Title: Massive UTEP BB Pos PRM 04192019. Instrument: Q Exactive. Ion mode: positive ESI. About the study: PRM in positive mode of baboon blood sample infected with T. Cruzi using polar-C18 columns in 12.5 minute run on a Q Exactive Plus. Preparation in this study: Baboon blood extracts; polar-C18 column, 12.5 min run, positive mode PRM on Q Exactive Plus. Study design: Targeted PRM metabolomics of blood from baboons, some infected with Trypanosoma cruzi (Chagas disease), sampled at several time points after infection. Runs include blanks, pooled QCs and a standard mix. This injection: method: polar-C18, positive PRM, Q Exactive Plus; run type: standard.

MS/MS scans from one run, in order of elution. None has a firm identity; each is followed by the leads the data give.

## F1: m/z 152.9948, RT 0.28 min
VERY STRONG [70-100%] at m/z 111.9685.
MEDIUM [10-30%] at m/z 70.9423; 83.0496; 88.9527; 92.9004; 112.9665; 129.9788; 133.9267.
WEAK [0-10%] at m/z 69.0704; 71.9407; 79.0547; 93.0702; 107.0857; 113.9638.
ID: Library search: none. Formula: undetermined.

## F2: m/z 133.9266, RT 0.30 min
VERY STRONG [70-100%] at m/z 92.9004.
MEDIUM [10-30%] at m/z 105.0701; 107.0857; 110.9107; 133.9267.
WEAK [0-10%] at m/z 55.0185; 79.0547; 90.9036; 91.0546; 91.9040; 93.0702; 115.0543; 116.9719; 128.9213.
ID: Likely inorganic or metal-containing ion.

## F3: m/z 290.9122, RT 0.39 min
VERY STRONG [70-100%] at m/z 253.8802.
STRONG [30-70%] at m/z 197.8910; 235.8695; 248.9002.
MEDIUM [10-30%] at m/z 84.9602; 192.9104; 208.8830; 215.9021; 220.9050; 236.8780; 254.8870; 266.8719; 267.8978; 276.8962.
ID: Likely inorganic or metal-containing ion.

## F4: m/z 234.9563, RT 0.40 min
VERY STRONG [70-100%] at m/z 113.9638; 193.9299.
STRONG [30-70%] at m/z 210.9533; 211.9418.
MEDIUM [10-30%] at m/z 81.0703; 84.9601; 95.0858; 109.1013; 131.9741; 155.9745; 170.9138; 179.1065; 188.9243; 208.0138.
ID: Likely inorganic or metal-containing ion.

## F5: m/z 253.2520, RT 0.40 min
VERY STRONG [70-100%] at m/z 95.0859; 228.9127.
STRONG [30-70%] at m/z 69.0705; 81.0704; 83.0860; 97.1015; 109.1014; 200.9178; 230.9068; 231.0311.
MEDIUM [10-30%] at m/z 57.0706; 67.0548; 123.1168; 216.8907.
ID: Likely formula C17H32O ([M+H]+, ion C17H33O+).
Assigned peaks: 57.0706 C4H9+; 67.0548 C5H7+; 69.0705 C5H9+; 81.0704 C6H9+; 83.0860 C6H11+; 95.0859 C7H11+; 97.1015 C7H13+; 109.1014 C8H13+; 123.1168 C9H15+

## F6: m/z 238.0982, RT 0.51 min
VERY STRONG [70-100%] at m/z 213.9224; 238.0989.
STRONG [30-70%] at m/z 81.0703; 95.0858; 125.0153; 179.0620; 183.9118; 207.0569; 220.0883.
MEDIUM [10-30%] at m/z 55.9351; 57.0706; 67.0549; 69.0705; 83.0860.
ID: Composition C13H17ClNO+; not identified further. Class: Benzene and substituted derivatives.
Assigned peaks: 57.0706 C4H9+; 67.0549 C5H7+; 69.0705 C5H9+; 81.0703 C6H9+; 83.0860 C6H11+; 95.0858 C7H11+; 125.0153 C7H6Cl+; 179.0620 C11H12Cl+ (C2H5NO lost); 207.0569 C12H12ClO+ (CH5N lost); 220.0883 C13H15ClN+ (H2O lost); 238.0989 C13H17ClNO+ precursor

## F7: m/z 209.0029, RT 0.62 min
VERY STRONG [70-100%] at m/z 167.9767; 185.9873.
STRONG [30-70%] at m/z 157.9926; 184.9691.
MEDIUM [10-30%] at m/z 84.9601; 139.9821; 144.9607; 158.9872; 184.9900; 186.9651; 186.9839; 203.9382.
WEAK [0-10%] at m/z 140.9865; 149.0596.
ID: Likely inorganic or metal-containing ion.

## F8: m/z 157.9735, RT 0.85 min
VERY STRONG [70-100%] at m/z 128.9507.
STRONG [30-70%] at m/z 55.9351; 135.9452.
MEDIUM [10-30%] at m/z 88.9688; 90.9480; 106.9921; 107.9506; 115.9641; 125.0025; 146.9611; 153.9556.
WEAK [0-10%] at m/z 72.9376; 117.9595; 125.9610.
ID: Likely inorganic or metal-containing ion.

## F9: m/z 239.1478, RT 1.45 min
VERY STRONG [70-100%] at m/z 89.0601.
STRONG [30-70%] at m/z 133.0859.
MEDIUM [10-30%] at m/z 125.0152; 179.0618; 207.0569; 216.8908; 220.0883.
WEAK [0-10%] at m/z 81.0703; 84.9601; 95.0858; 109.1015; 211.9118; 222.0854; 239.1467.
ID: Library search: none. Candidate ion formulas, none certain: C10H23O6+, score 0.24. Small ions: 95.0858 C7H11+, 89.0601 C4H9O2+.

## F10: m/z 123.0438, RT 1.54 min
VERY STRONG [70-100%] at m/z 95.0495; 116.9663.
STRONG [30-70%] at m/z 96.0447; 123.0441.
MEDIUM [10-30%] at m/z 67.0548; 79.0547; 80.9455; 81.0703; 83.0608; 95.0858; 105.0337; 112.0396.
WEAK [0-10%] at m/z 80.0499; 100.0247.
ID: Likely formula C7H6O2 ([M+H]+, ion C7H7O2+).

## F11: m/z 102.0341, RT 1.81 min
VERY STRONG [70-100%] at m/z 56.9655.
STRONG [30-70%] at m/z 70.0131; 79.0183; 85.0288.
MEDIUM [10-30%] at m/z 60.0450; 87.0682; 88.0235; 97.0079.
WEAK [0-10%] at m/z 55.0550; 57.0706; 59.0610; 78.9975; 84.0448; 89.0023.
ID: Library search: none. Formula: undetermined.

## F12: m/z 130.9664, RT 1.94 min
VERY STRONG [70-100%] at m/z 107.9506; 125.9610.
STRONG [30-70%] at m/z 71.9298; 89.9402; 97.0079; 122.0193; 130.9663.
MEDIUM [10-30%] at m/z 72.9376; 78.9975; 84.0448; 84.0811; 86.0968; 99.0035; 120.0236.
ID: Reads as iron adduct ion (FeC2H5NO2+).

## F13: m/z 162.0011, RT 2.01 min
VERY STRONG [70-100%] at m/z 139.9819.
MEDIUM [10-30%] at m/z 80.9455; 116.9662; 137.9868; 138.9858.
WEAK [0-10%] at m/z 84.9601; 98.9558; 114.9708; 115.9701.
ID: Likely inorganic or metal-containing ion.

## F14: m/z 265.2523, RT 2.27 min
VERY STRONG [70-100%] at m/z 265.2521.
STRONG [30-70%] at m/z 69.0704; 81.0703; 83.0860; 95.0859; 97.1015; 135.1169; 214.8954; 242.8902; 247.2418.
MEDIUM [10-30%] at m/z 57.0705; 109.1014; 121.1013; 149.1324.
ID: Composition C18H33O+; not identified further.
Assigned peaks: 57.0705 C4H9+; 69.0704 C5H9+; 81.0703 C6H9+; 83.0860 C6H11+; 95.0859 C7H11+; 97.1015 C7H13+; 109.1014 C8H13+; 121.1013 C9H13+; 135.1169 C10H15+; 149.1324 C11H17+; 247.2418 C18H31+ (H2O lost); 265.2521 C18H33O+ precursor

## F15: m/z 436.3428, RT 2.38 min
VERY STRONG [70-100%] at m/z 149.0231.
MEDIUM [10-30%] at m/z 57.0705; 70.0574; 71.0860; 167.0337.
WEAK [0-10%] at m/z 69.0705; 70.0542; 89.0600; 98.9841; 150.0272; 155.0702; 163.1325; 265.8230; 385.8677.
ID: Likely formula C26H42O4 ([M+NH4]+, ion C26H46NO4+). Class: Benzene and substituted derivatives.
Assigned peaks: 57.0705 C4H9+; 69.0705 C5H9+; 71.0860 C5H11+; 149.0231 C8H5O3+; 155.0702 C8H11O3+; 163.1325 C8H19O3+; 167.0337 C8H7O4+
Structure candidates for C26H42O4 [M+NH4]+, most likely first: 11% Dinonyl phthalate, CCCCCCCCCOC(=O)c1ccccc1C(=O)OCCCCCCCCC; 5% Octyl decyl phthalate, CCCCCCCCCCOC(=O)c1ccccc1C(=O)OCCCCCCCC; 4% 1-O-heptyl 2-O-undecyl benzene-1,2-dicarboxylate, CCCCCCCCCCCOC(=O)c1ccccc1C(=O)OCCCCCCC; 3% bis(2-ethylheptyl) benzene-1,2-dicarboxylate, CCCCCC(CC)COC(=O)c1ccccc1C(=O)OCC(CC)CCCCC; 77% none of these

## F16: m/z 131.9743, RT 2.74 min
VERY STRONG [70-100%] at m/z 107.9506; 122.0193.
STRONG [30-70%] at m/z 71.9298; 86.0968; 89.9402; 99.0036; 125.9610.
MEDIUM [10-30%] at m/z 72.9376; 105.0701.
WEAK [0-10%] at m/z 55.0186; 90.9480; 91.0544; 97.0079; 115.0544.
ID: Likely inorganic or metal-containing ion.

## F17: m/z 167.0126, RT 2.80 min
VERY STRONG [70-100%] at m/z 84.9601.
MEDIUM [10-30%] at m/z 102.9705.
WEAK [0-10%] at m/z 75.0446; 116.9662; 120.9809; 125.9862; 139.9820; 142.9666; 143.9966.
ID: Likely inorganic or metal-containing ion.

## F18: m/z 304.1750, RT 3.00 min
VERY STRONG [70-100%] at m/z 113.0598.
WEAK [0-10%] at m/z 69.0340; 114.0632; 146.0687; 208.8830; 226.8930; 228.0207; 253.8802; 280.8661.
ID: Likely C=C(C)C(=O)OCCOCCOCCOC(=O)C(=C)C (C14H22O6, [M+NH4]+).
Assigned peaks: 113.0598 C6H9O2+
Structure candidates for C14H22O6 [M+NH4]+, most likely first: 73% C=C(C)C(=O)OCCOCCOCCOC(=O)C(=C)C; 27% none of these

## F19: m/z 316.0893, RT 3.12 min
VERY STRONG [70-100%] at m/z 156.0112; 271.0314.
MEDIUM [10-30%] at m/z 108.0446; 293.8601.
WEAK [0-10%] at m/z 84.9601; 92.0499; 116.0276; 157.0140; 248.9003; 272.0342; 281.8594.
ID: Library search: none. Formula: undetermined. Precursor loses C2H7N to 271.0314. Small ions: 108.0446 C6H6NO+.

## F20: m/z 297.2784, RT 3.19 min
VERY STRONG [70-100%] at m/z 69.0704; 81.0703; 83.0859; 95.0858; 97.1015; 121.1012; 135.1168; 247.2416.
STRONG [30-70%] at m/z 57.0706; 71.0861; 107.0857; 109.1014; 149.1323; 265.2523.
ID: Tentatively the lipid FA 18:1 methyl ester (C19H36O2, [M+H]+).
Assigned peaks: 57.0706 C4H9+; 69.0704 C5H9+; 71.0861 C5H11+; 81.0703 C6H9+; 83.0859 C6H11+; 95.0858 C7H11+; 97.1015 C7H13+; 107.0857 C8H11+; 109.1014 C8H13+; 121.1012 C9H13+; 135.1168 C10H15+; 149.1323 C11H17+; 247.2416 C18H31+ (CH6O2 lost); 265.2523 C18H33O+ (CH4O lost)

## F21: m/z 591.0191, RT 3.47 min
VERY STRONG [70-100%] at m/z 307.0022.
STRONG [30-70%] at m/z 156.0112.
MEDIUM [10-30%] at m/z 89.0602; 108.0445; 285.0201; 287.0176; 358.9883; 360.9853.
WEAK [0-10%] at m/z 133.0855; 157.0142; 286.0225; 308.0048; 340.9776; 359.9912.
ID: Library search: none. Formula: undetermined. Small ions: 108.0445 C6H6NO+, 89.0602 C4H9O2+.

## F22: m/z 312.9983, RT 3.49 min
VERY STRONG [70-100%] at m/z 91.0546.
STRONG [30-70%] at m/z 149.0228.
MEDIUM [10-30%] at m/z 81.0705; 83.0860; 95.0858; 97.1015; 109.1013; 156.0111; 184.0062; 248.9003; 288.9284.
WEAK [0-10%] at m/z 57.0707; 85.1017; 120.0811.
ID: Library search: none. Formula: undetermined. Small ions: 109.1013 C8H13+, 97.1015 C7H13+, 95.0858 C7H11+, 91.0546 C7H7+, 85.1017 C6H13+, 83.0860 C6H11+, 81.0705 C6H9+.

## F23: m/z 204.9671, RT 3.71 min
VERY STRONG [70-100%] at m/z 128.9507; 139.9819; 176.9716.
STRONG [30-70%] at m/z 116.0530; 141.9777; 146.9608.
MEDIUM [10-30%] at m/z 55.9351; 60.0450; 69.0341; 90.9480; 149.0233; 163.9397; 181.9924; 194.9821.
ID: Likely inorganic or metal-containing ion.

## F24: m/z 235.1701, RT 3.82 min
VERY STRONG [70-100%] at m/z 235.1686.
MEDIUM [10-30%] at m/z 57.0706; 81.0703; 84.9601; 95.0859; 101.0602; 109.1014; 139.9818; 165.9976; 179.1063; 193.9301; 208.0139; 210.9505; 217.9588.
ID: Ion formula probably C15H23O2+.

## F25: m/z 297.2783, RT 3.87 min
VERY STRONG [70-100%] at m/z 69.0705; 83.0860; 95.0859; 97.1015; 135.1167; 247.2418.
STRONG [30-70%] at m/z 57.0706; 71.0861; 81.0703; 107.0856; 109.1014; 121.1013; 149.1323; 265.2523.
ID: Tentatively the lipid FA 18:1 methyl ester (C19H36O2, [M+H]+).
Assigned peaks: 57.0706 C4H9+; 69.0705 C5H9+; 71.0861 C5H11+; 81.0703 C6H9+; 83.0860 C6H11+; 95.0859 C7H11+; 97.1015 C7H13+; 107.0856 C8H11+; 109.1014 C8H13+; 121.1013 C9H13+; 135.1167 C10H15+; 149.1323 C11H17+; 247.2418 C18H31+ (CH6O2 lost); 265.2523 C18H33O+ (CH4O lost)

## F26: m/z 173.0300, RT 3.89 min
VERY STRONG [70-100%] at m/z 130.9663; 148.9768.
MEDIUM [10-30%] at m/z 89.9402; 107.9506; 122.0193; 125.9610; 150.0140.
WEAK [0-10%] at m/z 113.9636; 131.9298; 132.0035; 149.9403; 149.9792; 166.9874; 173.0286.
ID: Likely inorganic or metal-containing ion.

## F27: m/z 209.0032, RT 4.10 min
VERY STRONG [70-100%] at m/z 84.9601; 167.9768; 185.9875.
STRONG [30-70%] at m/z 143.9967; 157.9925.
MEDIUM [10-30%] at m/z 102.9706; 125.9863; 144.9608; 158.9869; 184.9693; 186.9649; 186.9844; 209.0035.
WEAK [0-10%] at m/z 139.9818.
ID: Likely inorganic or metal-containing ion.

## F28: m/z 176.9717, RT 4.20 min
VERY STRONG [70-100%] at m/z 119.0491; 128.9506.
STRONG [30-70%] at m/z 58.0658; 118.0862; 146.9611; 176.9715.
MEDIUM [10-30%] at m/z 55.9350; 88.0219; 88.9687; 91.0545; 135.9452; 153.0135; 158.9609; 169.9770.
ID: Reads as iron adduct ion (FeC3H7NO4+).

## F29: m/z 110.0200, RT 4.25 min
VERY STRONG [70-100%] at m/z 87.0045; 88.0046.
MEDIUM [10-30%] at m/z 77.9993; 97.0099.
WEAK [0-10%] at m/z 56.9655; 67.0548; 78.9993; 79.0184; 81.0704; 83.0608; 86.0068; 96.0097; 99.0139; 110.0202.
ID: Reads as magnesium adduct ion (MgC2H4N3O+).
